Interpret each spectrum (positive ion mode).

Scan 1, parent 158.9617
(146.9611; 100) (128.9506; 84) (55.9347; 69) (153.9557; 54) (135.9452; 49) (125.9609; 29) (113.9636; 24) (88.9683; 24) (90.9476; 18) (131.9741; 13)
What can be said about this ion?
Likely inorganic or metal-containing ion. Retention time: 13 s.

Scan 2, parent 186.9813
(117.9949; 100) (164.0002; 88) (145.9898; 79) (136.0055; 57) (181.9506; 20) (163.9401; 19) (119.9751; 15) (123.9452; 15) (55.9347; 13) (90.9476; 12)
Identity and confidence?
Likely inorganic or metal-containing ion. Retention time: 13 s.

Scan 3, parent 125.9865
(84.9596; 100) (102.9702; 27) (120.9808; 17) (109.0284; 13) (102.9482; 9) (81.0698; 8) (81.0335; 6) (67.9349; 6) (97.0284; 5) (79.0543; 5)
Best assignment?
Probably not a sample metabolite as such: calcium adduct ion, CaC3H4NO2+. Retention time: 13 s.

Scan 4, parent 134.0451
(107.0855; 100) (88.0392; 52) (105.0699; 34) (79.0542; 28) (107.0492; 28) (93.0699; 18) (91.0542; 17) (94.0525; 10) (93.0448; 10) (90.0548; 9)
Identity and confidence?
Likely formula C4H7NO4 ([M+H]+, ion C4H8NO4+). Much of the strong signal is not assigned to this ion. Retention time: 14 s.

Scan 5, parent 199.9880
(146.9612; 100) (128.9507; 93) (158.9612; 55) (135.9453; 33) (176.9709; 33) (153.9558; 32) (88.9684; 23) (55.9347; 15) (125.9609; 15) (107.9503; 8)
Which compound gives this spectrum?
Likely inorganic or metal-containing ion. Retention time: 14 s.

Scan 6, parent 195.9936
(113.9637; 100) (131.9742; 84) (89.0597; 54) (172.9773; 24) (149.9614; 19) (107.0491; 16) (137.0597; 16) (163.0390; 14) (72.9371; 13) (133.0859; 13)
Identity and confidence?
Probably not a sample metabolite as such: iron adduct ion, FeC6H8N2O2+. Retention time: 14 s.

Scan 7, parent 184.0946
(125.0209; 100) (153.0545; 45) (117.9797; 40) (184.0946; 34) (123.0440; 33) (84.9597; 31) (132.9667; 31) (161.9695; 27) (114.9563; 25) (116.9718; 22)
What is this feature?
Composition C7H15NNaO3+; not identified further. This ion alone may not settle the call. Much of the strong signal is not assigned to this ion. Retention time: 15 s.

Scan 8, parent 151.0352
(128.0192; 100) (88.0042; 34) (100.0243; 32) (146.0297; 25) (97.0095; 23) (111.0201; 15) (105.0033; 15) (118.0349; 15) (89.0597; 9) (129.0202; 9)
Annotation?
Probably not a sample metabolite as such: magnesium adduct ion, MgC5H7N2O2+. This scan alone may not settle the call. Retention time: 16 s.

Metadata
Acquired on: Q Exactive
Run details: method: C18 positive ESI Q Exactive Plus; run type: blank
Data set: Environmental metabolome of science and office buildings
Keywords: built environment
